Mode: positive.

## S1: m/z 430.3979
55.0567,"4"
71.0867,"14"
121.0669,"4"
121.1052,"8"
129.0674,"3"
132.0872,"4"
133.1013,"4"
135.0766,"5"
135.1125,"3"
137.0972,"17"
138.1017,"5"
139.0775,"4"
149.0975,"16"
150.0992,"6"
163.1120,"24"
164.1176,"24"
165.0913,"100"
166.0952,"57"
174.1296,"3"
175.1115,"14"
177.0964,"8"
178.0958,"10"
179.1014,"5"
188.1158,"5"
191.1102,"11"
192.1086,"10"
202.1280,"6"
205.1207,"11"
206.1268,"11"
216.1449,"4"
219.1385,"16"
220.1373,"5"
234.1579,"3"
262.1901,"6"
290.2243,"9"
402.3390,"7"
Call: By mass alone: 164.1176 C9H14N3+, 137.0972 C9H13O+, 71.0867 C5H11+. Observed at 331 s.

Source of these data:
Organism or sample type: Homo sapiens
Material: plasma
Data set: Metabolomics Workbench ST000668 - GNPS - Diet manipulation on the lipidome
